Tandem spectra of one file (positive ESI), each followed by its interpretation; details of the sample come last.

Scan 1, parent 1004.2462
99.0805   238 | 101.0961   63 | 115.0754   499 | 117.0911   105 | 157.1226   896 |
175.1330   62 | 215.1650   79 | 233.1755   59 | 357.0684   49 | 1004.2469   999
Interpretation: Small ions: 157.1226 C9H17O2+, 117.0911 C6H13O2+, 115.0754 C6H11O2+, 101.0961 C6H13O+, 99.0805 C6H11O+. No formula scored well. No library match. Elutes at 11.4 min.

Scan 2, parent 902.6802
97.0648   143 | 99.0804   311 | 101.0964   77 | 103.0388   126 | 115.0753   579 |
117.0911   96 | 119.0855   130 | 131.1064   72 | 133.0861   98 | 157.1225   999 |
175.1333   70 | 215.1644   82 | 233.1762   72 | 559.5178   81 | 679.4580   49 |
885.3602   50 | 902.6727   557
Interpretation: Small ions: 157.1225 C9H17O2+, 131.1064 C7H15O2+, 119.0855 C9H11+, 117.0911 C6H13O2+, 115.0753 C6H11O2+, 103.0388 C4H7O3+, 101.0964 C6H13O+, 99.0804 C6H11O+, 97.0648 C6H9O+. No formula scored well. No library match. Elutes at 11.6 min.

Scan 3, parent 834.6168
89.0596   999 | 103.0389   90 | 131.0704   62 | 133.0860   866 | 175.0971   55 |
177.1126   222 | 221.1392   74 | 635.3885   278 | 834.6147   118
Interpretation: Ion C41H88NO15+, likely [M+NH4]+ of C41H84O15; structure open. This scan alone may not settle the call. Confidence 0.75. Elutes at 11.6 min.
Annotated peaks: m/z 89.0596 C4H9O2+; m/z 103.0389 C4H7O3+; m/z 131.0704 C6H11O3+; m/z 175.0971 C8H15O4+; m/z 221.1392 C10H21O5+; m/z 834.6147 precursor
Chance of each structure for C41H84O15 [M+NH4]+: CCCCCCCCCCCCCOCCOCCOCCOCCOCCOCCOCCOCCOCCOCCOCCOCCOCCOCCO 0.35; CC(C)CCCCCCCCCCOCCOCCOCCOCCOCCOCCOCCOCCOCCOCCOCCOCCOCCOCCO 0.03; other 0.62

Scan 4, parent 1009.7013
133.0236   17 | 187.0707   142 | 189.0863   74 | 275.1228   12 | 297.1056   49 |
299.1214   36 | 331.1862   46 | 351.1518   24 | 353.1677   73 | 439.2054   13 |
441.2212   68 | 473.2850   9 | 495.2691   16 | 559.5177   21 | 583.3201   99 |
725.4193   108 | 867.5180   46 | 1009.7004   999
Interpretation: Best ion formula, uncertain: C51H102NaO17+. This ion alone may not settle the call. Elutes at 11.7 min.

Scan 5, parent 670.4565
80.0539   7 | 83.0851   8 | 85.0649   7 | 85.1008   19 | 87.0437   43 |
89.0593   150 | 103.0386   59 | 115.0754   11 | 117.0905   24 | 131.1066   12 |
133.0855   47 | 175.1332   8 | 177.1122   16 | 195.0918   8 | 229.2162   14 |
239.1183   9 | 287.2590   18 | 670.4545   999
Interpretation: Small ions: 131.1066 C7H15O2+, 117.0905 C6H13O2+, 115.0754 C6H11O2+, 103.0386 C4H7O3+, 89.0593 C4H9O2+, 87.0437 C4H7O2+, 85.1008 C6H13+, 83.0851 C6H11+. Often a marker: 89.0593 (polyethylene glycol unit); isomers are possible. No formula scored well. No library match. Elutes at 11.7 min.

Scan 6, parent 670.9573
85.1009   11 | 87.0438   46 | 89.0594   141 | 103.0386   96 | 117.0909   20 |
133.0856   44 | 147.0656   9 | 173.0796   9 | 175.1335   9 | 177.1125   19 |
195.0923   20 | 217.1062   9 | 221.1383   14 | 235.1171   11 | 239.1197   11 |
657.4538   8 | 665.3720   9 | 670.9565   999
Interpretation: Small ions: 147.0656 C6H11O4+, 117.0909 C6H13O2+, 103.0386 C4H7O3+, 89.0594 C4H9O2+, 87.0438 C4H7O2+, 85.1009 C6H13+. Often a marker: 89.0594 (polyethylene glycol unit); isomers are possible. No formula scored well. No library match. Elutes at 11.7 min.

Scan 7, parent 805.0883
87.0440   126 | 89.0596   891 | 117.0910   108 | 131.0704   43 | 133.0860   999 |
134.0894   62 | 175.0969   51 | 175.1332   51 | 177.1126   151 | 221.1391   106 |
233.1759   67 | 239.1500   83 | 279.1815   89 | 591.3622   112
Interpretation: Small ions: 117.0910 C6H13O2+, 89.0596 C4H9O2+, 87.0440 C4H7O2+. Often a marker: 89.0596 (polyethylene glycol unit); isomers are possible. No formula scored well. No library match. Elutes at 11.8 min.

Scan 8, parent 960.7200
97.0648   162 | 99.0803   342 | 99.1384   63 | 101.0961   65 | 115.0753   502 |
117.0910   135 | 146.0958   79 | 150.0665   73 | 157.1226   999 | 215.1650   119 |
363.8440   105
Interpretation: Small ions: 157.1226 C9H17O2+, 117.0910 C6H13O2+, 115.0753 C6H11O2+, 101.0961 C6H13O+, 99.0803 C6H11O+, 97.0648 C6H9O+. No formula scored well. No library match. Elutes at 11.8 min.

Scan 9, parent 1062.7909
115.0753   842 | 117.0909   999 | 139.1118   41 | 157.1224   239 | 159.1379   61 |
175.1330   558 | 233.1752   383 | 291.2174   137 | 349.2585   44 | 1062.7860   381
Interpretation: Small ions: 159.1379 C9H19O2+, 157.1224 C9H17O2+, 117.0909 C6H13O2+, 115.0753 C6H11O2+. No formula scored well. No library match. Elutes at 11.8 min.

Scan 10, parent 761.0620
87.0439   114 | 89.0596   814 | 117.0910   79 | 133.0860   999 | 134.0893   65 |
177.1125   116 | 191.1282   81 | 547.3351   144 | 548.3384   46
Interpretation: Small ions: 117.0910 C6H13O2+, 89.0596 C4H9O2+, 87.0439 C4H7O2+. Often a marker: 89.0596 (polyethylene glycol unit); isomers are possible. No formula scored well. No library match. Elutes at 11.9 min.

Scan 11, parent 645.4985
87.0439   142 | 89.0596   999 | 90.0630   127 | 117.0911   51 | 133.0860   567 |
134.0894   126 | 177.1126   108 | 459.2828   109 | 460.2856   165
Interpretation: Ion C32H70NO11+, likely [M+NH4]+ of C32H66O11; structure open. The selected precursor is its M+1 isotope peak. Confidence 0.84. Elutes at 11.9 min.

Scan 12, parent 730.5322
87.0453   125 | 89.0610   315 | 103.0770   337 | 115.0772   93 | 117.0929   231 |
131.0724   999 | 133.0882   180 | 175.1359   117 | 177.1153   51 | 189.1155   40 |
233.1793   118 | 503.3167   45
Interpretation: Best ion formula, uncertain: C36H76NO13+. The call may need more than this one scan. Confidence 0.54. Elutes at 11.9 min.
Annotated peaks: m/z 175.1359 C12H17N+•

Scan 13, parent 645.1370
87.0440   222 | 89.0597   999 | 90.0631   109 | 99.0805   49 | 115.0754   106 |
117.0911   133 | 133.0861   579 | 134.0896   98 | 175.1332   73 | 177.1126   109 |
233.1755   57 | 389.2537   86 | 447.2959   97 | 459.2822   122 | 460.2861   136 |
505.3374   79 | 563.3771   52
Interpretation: Candidate ion formulas, none certain: C19H33O24+ (score 0.51, explains 59%). If right, neutral C19H32O24, [M+H]+. Assuming C19H33O24+: fragments: 233.1755 C12H25O4+, 175.1332 C9H19O3+, 117.0911 C6H13O2+, 115.0754 C6H11O2+, 99.0805 C6H11O+, 89.0597 C4H9O2+, 87.0440 C4H7O2+. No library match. Elutes at 12.1 min.

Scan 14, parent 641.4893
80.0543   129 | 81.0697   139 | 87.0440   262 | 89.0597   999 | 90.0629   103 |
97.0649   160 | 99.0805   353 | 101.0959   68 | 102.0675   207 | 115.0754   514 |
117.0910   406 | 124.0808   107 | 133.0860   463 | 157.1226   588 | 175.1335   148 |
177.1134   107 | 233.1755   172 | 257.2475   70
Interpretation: Small ions: 157.1226 C9H17O2+, 117.0910 C6H13O2+, 115.0754 C6H11O2+, 101.0959 C6H13O+, 99.0805 C6H11O+, 97.0649 C6H9O+, 89.0597 C4H9O2+, 87.0440 C4H7O2+, 81.0697 C6H9+. Often a marker: 89.0597 (polyethylene glycol unit); isomers are possible. No formula scored well. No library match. Elutes at 12.2 min.

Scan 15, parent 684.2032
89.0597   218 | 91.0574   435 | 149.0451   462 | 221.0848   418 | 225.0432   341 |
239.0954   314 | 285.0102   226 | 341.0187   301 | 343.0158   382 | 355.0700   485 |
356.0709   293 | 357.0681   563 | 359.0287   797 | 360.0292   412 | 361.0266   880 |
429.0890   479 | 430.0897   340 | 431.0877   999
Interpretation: Small ions: 89.0597 C4H9O2+. Often a marker: 89.0597 (polyethylene glycol unit); isomers are possible. No formula scored well. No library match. Elutes at 12.3 min.

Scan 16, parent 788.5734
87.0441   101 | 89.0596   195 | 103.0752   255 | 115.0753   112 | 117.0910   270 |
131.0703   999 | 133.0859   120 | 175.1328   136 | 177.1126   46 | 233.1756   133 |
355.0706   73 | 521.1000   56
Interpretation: Small ions: 131.0703 C6H11O3+, 117.0910 C6H13O2+, 115.0753 C6H11O2+, 103.0752 C5H11O2+, 89.0596 C4H9O2+, 87.0441 C4H7O2+. Often a marker: 89.0596 (polyethylene glycol unit); isomers are possible. No formula scored well. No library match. Elutes at 12.4 min.

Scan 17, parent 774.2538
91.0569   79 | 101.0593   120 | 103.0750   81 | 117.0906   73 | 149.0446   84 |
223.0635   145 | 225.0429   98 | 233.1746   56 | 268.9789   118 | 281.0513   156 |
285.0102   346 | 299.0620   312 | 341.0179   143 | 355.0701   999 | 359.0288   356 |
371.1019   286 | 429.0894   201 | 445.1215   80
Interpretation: Small ions: 149.0446 C5H9O5+, 117.0906 C6H13O2+, 103.0750 C5H11O2+, 101.0593 C5H9O2+. No formula scored well. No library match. Elutes at 12.4 min.

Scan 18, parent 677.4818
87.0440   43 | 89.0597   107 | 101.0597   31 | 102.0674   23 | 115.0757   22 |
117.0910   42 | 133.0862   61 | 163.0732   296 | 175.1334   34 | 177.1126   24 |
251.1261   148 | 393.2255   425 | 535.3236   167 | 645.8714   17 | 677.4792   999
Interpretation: Ion C34H70NaO11+, likely [M+Na]+ of C34H70O11; structure open. This ion alone may not settle the call. Confidence 0.86. Elutes at 12.4 min.
Annotated peaks: m/z 87.0440 C4H7O2+; m/z 89.0597 C4H9O2+; m/z 101.0597 C5H9O2+; m/z 115.0757 C6H11O2+; m/z 117.0910 C6H13O2+; m/z 175.1334 C9H19O3+; m/z 677.4792 precursor

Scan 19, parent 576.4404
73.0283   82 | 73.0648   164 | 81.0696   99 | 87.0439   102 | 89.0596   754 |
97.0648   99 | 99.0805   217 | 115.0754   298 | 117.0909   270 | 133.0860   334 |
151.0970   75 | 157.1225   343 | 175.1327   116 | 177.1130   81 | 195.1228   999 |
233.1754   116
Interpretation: Small ions: 157.1225 C9H17O2+, 151.0970 C6H15O4+, 117.0909 C6H13O2+, 115.0754 C6H11O2+, 99.0805 C6H11O+, 97.0648 C6H9O+, 89.0596 C4H9O2+, 87.0439 C4H7O2+, 81.0696 C6H9+, 73.0648 C4H9O+, 73.0283 C3H5O2+. Often a marker: 89.0596 (polyethylene glycol unit); isomers are possible. No formula scored well. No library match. Elutes at 12.4 min.

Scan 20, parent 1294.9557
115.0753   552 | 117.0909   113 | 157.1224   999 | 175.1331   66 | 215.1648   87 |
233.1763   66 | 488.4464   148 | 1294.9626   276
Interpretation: Best ion formula, uncertain: C66H136NO22+. This ion alone may not settle the call. Confidence 0.77. Elutes at 12.5 min.
Annotated peaks: m/z 115.0753 C6H11O2+; m/z 117.0909 C6H13O2+; m/z 157.1224 C9H17O2+; m/z 175.1331 C9H19O3+; m/z 215.1648 C12H23O3+; m/z 488.4464 C32H58NO2+; m/z 1294.9626 precursor

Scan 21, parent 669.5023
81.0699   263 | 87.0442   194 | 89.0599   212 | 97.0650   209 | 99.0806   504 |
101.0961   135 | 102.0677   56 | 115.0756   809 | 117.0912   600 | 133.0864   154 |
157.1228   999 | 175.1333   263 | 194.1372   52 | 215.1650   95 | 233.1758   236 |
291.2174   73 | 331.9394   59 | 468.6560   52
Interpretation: Small ions: 157.1228 C9H17O2+, 117.0912 C6H13O2+, 115.0756 C6H11O2+, 101.0961 C6H13O+, 99.0806 C6H11O+, 97.0650 C6H9O+, 89.0599 C4H9O2+, 87.0442 C4H7O2+, 81.0699 C6H9+. Often a marker: 89.0599 (polyethylene glycol unit); isomers are possible. No formula scored well. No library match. Elutes at 12.6 min.

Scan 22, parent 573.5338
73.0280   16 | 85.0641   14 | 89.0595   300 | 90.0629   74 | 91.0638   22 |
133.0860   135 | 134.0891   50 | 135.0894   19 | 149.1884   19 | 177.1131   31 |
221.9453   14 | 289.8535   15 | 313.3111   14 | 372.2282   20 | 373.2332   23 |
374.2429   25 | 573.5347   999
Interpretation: Small ions: 89.0595 C4H9O2+, 73.0280 C3H5O2+. Often a marker: 89.0595 (polyethylene glycol unit); isomers are possible. No formula scored well. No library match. Elutes at 12.7 min.

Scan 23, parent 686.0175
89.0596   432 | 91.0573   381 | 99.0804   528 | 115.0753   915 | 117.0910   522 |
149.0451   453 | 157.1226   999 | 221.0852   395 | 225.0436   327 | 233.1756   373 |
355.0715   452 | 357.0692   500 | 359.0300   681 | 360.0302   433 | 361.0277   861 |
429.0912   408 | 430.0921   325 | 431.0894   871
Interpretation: Small ions: 157.1226 C9H17O2+, 117.0910 C6H13O2+, 115.0753 C6H11O2+, 99.0804 C6H11O+, 89.0596 C4H9O2+. Often a marker: 89.0596 (polyethylene glycol unit); isomers are possible. No formula scored well. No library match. Elutes at 12.7 min.

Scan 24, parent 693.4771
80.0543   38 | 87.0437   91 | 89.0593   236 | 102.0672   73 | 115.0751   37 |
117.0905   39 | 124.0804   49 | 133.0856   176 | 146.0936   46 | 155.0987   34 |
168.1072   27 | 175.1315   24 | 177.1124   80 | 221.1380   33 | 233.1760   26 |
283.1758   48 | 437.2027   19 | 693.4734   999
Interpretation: Ion C34H70NaO12+, likely [M+Na]+ of C34H70O12; structure open. This ion alone may not settle the call. Confidence 0.83. Elutes at 12.7 min.
Annotated peaks: m/z 87.0437 C4H7O2+; m/z 89.0593 C4H9O2+; m/z 115.0751 C6H11O2+; m/z 117.0905 C6H13O2+; m/z 221.1380 C10H21O5+; m/z 283.1758 C12H27O7+; m/z 693.4734 precursor

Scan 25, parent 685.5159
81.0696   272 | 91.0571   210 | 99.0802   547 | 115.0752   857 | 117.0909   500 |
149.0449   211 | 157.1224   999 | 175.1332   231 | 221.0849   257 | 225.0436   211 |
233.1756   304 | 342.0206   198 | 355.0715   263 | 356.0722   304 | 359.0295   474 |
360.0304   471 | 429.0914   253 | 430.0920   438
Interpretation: Small ions: 157.1224 C9H17O2+, 149.0449 C5H9O5+, 117.0909 C6H13O2+, 115.0752 C6H11O2+, 99.0802 C6H11O+, 81.0696 C6H9+. No formula scored well. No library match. Elutes at 12.7 min.

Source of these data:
Species: Burkholderia
Acquired on: Orbitrap ID-X
Preparation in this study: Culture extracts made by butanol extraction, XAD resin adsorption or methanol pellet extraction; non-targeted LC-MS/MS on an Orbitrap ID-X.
Method: Orbitrap ID-X LC-MS/MS
Medium: M9
Extract: XAD resin
Data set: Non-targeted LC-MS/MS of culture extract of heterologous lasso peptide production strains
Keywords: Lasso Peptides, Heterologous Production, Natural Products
